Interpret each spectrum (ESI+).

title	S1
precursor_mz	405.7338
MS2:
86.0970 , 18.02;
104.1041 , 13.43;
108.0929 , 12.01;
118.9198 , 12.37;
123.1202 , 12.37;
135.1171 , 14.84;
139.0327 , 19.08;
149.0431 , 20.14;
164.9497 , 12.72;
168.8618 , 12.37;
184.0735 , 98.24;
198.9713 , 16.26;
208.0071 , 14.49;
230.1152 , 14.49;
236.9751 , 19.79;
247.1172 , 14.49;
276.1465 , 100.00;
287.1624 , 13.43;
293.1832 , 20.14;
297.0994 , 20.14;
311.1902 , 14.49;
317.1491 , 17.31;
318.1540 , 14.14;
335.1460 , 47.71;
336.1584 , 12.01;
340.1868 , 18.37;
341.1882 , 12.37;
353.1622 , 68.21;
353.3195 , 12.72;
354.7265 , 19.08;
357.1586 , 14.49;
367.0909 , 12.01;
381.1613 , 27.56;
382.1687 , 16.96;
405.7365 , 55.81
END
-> Small ions: 135.1171 C10H15+, 86.0970 C5H12N+. Observed at 7.4 min.

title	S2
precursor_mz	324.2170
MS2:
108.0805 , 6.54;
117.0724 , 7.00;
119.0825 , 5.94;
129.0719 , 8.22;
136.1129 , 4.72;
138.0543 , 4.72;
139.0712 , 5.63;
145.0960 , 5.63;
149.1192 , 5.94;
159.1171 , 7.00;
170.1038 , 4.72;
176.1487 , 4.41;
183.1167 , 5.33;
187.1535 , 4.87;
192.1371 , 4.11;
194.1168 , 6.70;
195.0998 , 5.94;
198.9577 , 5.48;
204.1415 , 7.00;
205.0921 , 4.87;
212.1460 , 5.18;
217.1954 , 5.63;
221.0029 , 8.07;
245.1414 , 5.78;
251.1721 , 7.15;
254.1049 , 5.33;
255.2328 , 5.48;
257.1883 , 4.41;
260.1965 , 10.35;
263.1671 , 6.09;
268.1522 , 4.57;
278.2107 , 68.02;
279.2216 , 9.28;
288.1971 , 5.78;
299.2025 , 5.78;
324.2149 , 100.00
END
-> Small ions: 159.1171 C12H15+, 136.1129 C9H14N+, 108.0805 C7H10N+. Observed at 6.9 min.

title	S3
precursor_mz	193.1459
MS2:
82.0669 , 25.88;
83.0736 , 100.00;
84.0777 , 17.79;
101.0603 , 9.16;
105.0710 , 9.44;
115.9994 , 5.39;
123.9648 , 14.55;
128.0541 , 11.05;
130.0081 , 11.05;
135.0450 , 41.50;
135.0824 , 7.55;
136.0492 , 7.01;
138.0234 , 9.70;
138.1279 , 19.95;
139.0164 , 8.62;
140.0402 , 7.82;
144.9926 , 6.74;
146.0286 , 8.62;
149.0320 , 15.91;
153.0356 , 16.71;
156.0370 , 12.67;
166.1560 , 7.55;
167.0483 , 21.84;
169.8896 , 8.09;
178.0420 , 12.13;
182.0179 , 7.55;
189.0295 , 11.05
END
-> Small ions: 138.1279 C9H16N+. Observed at 6.0 min.

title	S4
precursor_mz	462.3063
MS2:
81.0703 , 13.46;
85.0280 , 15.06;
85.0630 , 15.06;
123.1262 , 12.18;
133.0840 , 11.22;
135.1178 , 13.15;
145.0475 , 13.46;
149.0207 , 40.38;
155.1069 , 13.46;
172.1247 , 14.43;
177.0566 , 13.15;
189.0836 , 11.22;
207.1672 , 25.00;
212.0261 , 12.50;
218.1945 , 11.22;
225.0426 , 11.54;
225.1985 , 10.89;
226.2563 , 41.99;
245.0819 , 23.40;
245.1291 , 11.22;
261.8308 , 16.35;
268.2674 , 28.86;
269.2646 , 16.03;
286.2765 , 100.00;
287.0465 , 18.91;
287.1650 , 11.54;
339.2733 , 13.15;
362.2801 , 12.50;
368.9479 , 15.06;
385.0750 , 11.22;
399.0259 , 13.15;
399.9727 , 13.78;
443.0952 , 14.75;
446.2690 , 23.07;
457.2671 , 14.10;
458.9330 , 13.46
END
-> Losses from the precursor: C6H8O6 to 286.2765. Small ions: 135.1178 C10H15+, 85.0280 C4H5O2+, 81.0703 C6H9+. Observed at 6.0 min.

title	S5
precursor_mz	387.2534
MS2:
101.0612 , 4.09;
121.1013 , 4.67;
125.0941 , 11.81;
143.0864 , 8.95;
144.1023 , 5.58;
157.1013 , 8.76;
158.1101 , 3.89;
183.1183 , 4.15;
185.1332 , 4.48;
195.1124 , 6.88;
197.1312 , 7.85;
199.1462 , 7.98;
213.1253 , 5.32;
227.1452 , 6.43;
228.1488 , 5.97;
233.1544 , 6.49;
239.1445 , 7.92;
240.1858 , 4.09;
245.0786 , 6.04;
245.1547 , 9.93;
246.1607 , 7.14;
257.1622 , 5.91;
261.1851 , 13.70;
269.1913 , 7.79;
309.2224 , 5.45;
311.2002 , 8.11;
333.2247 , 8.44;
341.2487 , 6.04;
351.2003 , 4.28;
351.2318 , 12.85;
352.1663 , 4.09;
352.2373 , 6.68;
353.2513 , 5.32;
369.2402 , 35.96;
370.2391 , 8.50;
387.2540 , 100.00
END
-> Losses from the precursor: 2 H2O to 351.2318, CH2O2 to 341.2487. Main product ions: 351.2318 C24H31O2+, 261.1851 C17H25O2+, 245.1547 C16H21O2+, 143.0864 C11H11+. The ion is C24H35O4+. Observed at 6.0 min.

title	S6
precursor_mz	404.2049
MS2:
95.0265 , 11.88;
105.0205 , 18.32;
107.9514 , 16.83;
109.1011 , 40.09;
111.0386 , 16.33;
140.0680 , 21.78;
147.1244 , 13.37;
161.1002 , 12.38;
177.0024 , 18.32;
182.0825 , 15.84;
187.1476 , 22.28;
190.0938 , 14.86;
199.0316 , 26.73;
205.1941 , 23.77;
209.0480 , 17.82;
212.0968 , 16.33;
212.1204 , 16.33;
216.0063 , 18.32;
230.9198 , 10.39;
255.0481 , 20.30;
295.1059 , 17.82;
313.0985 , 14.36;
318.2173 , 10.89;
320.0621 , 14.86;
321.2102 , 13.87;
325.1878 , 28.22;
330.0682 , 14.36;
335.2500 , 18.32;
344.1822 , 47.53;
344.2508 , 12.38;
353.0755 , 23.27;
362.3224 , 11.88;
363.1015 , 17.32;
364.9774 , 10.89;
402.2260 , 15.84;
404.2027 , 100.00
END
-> Small ions: 147.1244 C5H15N4O+, 109.1011 C8H13+. Observed at 6.1 min.

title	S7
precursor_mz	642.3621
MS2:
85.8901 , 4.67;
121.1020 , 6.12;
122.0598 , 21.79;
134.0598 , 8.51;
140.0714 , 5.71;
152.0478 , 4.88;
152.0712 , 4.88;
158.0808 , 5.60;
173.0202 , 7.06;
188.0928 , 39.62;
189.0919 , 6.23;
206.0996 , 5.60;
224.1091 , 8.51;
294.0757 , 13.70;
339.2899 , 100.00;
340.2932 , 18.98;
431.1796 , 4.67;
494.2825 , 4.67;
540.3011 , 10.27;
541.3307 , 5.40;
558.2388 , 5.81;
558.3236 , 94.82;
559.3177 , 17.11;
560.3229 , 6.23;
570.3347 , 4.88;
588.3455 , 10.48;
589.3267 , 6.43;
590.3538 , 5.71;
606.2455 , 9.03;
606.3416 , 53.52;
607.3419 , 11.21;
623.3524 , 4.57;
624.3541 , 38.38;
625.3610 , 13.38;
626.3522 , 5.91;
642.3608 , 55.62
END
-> Losses from the precursor: H2O to 624.3541, 2 H2O to 606.3416. Small ions: 121.1020 C9H13+. Observed at 7.9 min.

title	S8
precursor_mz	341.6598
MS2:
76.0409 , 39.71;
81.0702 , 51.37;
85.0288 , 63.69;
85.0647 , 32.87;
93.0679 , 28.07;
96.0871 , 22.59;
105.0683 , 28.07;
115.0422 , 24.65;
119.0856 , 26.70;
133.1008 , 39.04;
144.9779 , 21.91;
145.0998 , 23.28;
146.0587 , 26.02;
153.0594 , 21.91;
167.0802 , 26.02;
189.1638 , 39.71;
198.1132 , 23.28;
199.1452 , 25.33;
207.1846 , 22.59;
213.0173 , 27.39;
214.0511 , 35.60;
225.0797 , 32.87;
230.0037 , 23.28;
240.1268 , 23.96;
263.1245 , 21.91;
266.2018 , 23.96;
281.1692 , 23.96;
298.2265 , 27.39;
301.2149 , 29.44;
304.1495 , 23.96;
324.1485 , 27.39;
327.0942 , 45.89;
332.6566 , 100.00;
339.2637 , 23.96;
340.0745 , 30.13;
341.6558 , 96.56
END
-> Small ions: 119.0856 C9H11+, 85.0288 C4H5O2+, 81.0702 C6H9+. Observed at 5.6 min.

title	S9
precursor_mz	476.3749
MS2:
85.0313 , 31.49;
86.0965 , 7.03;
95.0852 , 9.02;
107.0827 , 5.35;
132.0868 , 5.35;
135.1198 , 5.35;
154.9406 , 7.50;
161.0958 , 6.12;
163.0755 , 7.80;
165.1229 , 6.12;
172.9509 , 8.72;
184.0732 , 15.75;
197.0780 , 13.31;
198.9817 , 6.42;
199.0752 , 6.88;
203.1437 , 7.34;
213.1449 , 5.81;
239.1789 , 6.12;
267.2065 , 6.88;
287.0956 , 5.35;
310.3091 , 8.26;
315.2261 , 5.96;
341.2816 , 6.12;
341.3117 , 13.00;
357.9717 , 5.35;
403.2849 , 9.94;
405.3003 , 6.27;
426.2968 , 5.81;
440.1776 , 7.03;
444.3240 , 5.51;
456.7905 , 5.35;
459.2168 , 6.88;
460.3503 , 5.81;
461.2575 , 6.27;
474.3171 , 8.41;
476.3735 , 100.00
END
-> Small ions: 95.0852 C7H11+, 86.0965 C5H12N+. Observed at 8.6 min.

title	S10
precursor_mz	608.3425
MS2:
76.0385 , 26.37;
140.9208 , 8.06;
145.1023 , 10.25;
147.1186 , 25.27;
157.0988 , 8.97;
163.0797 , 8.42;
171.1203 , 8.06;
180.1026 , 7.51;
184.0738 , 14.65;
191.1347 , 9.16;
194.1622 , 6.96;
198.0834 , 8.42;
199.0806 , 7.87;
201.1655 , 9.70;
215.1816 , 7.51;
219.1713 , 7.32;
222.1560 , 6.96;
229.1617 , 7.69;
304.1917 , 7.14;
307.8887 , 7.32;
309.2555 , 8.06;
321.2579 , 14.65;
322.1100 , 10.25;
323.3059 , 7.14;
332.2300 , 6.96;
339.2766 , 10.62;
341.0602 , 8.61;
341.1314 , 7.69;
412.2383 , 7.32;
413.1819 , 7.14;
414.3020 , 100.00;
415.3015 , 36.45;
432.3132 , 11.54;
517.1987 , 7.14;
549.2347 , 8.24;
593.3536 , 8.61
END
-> Losses from the precursor: C6H8O6 to 432.3132. Ion formula probably C32H50NO10+. Confidence 0.79. Observed at 5.4 min.
Ranked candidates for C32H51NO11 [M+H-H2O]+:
  Glycochenodeoxycholic acid 3-glucuronide, CC(CCC(=O)NCC(=O)O)C1CCC2C3C(O)CC4CC(OC5OC(C(=O)O)C(O)C(O)C5O)CCC4(C)C3CCC12C (0.19)
  not listed (0.81)

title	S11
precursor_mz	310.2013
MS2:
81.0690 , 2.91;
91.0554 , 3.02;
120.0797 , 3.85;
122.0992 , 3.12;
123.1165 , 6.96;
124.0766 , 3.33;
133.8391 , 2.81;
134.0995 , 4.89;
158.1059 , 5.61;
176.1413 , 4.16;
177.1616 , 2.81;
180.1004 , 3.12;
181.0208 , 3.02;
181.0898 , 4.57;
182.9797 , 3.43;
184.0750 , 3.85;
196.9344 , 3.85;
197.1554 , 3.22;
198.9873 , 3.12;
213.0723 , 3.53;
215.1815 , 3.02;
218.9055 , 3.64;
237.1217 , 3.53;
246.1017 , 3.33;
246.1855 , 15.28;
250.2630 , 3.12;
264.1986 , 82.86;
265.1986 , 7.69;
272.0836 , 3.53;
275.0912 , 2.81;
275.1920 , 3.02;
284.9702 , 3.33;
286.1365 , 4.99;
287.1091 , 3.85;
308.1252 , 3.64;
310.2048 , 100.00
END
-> Losses from the precursor: CH2O2 + H2O to 246.1855. Ion formula probably C17H28NO4+. Confidence 0.78. Observed at 6.6 min.

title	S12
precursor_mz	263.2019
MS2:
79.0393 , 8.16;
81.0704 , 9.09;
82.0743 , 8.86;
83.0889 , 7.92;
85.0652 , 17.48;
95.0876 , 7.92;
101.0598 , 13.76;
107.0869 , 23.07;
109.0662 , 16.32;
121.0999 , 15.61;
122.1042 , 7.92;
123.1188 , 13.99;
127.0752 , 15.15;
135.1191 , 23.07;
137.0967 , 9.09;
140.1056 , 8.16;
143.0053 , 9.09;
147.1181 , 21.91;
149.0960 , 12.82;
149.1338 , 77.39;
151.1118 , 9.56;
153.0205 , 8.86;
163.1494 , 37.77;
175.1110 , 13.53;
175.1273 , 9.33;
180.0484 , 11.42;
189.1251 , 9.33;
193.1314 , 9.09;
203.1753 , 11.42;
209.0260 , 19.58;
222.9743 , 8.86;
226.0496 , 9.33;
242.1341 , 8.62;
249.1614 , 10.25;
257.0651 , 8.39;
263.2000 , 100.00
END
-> Fragment formulas: 163.1494 C12H19+, 149.1338 C11H17+, 147.1181 C11H15+, 109.0662 C7H9O+, 107.0869 C8H11+, 85.0652 C5H9O+. Ion formula probably C17H27O2+. Confidence 0.84. Observed at 5.7 min.

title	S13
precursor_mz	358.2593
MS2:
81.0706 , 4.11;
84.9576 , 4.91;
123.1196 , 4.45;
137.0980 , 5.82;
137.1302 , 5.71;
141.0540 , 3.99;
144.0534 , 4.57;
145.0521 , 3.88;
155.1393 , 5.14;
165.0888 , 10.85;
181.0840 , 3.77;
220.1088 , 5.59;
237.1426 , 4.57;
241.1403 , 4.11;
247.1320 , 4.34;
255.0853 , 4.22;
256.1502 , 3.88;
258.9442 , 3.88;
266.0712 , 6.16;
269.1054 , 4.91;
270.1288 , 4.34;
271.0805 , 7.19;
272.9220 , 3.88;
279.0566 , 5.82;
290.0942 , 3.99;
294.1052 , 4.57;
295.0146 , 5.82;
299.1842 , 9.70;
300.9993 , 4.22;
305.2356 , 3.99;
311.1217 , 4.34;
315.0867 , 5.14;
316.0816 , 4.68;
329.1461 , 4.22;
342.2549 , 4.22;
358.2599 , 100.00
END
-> Ion formula probably C19H36NO5+. This scan alone may not settle the call. Observed at 5.3 min.

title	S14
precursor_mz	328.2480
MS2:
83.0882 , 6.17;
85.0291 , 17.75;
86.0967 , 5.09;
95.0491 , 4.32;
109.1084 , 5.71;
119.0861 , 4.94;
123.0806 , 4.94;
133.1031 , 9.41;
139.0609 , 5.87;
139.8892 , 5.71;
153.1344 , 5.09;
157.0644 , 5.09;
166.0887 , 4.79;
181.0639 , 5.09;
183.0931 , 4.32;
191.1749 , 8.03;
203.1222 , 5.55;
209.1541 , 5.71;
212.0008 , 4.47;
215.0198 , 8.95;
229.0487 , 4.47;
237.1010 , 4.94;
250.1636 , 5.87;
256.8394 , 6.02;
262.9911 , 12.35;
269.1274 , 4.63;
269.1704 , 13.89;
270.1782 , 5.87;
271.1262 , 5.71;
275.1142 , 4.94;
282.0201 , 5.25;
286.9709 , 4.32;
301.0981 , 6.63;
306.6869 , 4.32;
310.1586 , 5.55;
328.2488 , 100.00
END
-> Main product ions: 209.1541 C13H21O2+, 86.0967 C5H12N+, 85.0291 C4H5O2+. Ion formula probably C18H34NO4+. Observed at 5.6 min.

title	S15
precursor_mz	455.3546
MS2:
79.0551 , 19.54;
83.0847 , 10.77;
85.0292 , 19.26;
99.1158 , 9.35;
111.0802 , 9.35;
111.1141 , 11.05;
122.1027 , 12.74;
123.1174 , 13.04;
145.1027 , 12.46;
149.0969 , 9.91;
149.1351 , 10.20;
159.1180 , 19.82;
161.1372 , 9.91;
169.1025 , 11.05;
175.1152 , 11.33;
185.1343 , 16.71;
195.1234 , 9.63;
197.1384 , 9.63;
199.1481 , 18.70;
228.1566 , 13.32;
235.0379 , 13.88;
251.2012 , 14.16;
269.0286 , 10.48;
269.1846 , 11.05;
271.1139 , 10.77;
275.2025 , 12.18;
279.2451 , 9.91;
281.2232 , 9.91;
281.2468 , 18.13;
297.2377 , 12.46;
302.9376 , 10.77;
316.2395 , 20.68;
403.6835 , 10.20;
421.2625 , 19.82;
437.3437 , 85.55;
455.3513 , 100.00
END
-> Losses from the precursor: H2O to 437.3437. Main product ions: 437.3437 C30H45O2+, 159.1180 C12H15+. Ion formula probably C30H47O3+. Observed at 6.8 min.

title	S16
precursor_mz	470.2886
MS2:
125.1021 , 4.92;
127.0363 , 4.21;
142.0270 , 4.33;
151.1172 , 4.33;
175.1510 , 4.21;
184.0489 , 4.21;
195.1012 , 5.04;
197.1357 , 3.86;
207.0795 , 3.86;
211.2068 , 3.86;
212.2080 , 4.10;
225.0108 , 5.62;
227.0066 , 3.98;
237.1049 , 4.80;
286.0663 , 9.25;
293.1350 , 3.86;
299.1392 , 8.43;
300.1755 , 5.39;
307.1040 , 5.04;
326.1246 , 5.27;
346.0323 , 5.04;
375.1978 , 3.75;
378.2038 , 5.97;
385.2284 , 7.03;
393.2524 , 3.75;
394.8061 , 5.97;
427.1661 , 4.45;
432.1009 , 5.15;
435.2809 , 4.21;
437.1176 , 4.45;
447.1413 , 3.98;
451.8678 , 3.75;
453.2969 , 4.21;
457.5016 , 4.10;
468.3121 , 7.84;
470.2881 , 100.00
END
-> The ion is C26H41NNaO5+. This ion alone may not settle the call. Observed at 5.4 min.

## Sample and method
Source: Homo sapiens
Instrument: maXis 4G
Preparation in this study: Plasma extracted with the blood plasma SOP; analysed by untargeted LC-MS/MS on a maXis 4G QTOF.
Material: blood plasma
Clinical group: healthy
Data set: Nobel twin study blood plasma
